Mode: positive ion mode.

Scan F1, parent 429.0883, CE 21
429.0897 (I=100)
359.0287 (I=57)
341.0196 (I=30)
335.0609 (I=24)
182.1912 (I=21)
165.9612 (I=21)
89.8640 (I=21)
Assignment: Reads as siloxane background ion. This scan alone may not settle the call. Confidence 0.93. The spectrum may be mixed. RT 1702 s.

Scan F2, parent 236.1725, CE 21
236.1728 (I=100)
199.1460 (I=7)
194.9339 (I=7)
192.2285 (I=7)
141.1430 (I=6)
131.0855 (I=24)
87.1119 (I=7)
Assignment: Ion formula probably C15H23O2+. The selected precursor is its M+1 isotope peak. RT 1681 s.

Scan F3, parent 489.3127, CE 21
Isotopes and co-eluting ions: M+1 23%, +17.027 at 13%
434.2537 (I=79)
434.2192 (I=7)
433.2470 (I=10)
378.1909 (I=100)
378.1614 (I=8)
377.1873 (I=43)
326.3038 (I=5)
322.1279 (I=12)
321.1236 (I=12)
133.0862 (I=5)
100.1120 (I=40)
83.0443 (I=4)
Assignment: Ion formula C29H46O4P+; adduct and structure open. This scan alone may not settle the call. Some main peaks are unassigned, so the spectrum may be mixed. RT 1656 s.

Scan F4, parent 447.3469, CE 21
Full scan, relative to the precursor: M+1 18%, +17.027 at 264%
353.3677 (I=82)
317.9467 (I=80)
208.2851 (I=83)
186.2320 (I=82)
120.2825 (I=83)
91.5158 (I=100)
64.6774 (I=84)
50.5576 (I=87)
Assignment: Ion formula probably C28H47O4+. Some main peaks are unassigned, so the spectrum may be mixed. RT 1748 s.

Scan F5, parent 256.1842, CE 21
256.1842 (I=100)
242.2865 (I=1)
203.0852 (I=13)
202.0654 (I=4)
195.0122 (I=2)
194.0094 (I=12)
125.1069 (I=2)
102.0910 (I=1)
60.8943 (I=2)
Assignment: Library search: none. No formula scored well. The spectrum may be mixed. RT 1753 s.

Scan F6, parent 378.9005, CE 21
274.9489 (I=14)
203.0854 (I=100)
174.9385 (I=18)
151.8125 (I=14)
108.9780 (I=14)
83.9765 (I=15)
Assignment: Reads as inorganic or metal-containing ion. Confidence 0.65. RT 1745 s.

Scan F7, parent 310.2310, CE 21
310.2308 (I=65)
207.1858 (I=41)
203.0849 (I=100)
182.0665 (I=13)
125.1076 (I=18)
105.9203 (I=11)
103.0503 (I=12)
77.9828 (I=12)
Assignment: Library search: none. No formula scored well. The spectrum may be mixed. RT 1727 s.

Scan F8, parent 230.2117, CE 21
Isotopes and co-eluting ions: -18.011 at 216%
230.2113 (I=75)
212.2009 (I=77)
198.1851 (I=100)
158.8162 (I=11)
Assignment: Ion C13H28NO2+, likely [M+H]+ of C13H27NO2; structure open. Confidence 0.89. RT 1677 s.
Assigned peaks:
  198.1851 = C12H24NO+ loss of CH4O
  212.2009 = C13H26NO+ loss of H2O
  230.2113 = precursor

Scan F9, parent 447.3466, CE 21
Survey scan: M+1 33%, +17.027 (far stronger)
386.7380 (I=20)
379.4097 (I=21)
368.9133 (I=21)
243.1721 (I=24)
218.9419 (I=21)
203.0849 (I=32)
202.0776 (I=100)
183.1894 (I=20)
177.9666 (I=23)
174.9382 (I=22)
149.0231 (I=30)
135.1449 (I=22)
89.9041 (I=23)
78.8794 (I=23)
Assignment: Ion formula probably C28H47O4+. Some main peaks are unassigned, so the spectrum may be mixed. RT 1686 s.

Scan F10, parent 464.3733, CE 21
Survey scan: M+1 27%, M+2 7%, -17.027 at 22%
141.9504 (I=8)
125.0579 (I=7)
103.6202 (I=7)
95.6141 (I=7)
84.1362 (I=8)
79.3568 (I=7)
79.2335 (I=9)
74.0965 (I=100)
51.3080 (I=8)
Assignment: Ion formula probably C28H50NO4+. This scan alone may not settle the call. Confidence 0.82. RT 1698 s.
Assigned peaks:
  74.0965 = C4H12N+

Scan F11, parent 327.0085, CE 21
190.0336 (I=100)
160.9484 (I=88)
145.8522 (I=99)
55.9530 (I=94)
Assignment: Reads as inorganic or metal-containing ion. Confidence 0.65. RT 1720 s.

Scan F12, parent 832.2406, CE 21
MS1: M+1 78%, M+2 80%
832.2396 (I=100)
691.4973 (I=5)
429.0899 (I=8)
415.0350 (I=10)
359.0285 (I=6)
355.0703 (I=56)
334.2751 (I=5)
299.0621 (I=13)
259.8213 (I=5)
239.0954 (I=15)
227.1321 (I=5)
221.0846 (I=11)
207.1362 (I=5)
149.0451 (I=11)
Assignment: Reads as siloxane background ion. Confidence 0.95. RT 1756 s.

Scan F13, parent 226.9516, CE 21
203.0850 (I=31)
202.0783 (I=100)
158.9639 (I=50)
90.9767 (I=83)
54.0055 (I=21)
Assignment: Reads as salt cluster ion (C3HO4F3Na3+). Confidence 0.97. RT 1712 s.

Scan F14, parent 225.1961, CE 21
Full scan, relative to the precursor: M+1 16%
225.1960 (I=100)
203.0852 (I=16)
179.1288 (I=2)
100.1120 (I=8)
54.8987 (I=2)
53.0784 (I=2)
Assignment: Ion formula probably C13H25N2O+. RT 1724 s.

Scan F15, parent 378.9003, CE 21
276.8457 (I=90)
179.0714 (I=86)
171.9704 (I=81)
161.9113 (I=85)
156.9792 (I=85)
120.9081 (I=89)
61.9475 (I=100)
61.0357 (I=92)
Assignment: Reads as inorganic or metal-containing ion. Confidence 0.65. RT 1698 s.

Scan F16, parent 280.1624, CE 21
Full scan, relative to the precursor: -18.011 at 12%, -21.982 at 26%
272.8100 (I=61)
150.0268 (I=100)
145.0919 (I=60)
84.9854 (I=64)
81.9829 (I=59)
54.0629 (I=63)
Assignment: Ion formula C16H23O4+; adduct and structure open. The selected precursor is its M+1 isotope peak. RT 1701 s.

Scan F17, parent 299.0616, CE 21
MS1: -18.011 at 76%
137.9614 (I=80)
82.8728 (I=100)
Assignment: Ion formula probably C20H12OP+. May be an in-source fragment. RT 1722 s.

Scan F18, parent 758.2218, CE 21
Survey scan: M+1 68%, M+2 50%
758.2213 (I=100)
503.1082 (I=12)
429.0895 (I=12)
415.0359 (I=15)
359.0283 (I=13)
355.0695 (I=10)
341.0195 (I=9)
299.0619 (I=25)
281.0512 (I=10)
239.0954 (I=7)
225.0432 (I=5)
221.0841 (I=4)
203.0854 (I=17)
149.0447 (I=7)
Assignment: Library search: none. No formula scored well. RT 1740 s.

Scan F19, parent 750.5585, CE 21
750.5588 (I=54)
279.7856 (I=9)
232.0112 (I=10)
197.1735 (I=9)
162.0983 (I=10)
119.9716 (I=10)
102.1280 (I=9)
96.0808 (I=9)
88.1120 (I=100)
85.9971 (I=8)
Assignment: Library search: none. No formula scored well. RT 1660 s.

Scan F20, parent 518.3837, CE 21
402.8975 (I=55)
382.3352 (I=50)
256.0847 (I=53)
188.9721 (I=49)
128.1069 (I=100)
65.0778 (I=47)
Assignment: Ion formula probably C31H52NO5+. Some main peaks are unassigned, so the spectrum may be mixed. RT 1678 s.

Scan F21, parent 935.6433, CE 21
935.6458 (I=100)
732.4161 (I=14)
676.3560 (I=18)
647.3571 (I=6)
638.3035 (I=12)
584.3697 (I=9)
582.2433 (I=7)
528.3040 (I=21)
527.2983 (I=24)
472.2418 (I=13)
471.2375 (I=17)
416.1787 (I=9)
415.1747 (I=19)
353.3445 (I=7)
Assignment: Ion formula probably C56H88NO10+. The selected precursor is its M+1 isotope peak. RT 1655 s.

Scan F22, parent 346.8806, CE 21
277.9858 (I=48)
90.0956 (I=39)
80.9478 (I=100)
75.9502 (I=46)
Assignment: Reads as inorganic or metal-containing ion. Confidence 0.65. RT 1754 s.

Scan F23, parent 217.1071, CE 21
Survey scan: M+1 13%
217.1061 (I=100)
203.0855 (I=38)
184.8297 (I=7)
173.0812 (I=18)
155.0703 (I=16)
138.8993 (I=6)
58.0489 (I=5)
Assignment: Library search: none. No formula scored well. RT 1732 s.

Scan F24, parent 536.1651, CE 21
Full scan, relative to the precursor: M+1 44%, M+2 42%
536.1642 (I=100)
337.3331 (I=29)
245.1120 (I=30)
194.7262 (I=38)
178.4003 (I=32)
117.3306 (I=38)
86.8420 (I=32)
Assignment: Reads as siloxane background ion. This scan alone may not settle the call. Confidence 0.93. RT 1735 s.

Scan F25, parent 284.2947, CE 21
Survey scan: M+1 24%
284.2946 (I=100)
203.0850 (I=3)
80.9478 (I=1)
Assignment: Ion formula C18H38NO+; adduct and structure open. May be an in-source fragment. RT 1673 s.

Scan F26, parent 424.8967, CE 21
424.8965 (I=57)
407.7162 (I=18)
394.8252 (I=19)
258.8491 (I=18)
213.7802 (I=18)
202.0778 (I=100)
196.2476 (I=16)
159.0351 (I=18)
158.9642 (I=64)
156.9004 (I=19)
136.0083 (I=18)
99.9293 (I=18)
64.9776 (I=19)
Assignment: Reads as inorganic or metal-containing ion. Confidence 0.65. RT 1750 s.

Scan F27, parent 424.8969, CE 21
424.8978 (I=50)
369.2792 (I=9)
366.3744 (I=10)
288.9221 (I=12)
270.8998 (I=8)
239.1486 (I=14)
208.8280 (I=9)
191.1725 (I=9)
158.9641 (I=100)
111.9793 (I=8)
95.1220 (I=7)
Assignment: Reads as inorganic or metal-containing ion. This scan alone may not settle the call. Confidence 0.78. The spectrum may be mixed. RT 1661 s.

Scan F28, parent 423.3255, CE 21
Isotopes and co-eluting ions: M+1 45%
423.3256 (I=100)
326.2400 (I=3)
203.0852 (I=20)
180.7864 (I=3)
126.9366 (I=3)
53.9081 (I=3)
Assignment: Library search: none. Formula candidates: C29H43O2+ (score 0.46, explains 39%). RT 1674 s.

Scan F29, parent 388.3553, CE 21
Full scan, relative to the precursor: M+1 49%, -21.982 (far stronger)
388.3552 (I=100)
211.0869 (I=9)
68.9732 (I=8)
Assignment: Ion formula probably C24H47NNaO+. This ion alone may not settle the call. RT 1665 s.

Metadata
Sample origin: Homo sapiens; human cytomegalovirus
Mass spectrometer: Thermo Orbitrap Exploris 240
Study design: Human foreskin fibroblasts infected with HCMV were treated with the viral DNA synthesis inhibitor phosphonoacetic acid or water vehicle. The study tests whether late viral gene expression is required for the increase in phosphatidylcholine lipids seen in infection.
Run details: material: cultured primary fibroblast cells; dose: 100 ug/mL; time: 72 hours post infection; strain: primary human foreskin fibroblasts (HFF); method: positive mode, reversed phase C18; treatment: HCMV infection with phosphonoacetic acid
Study: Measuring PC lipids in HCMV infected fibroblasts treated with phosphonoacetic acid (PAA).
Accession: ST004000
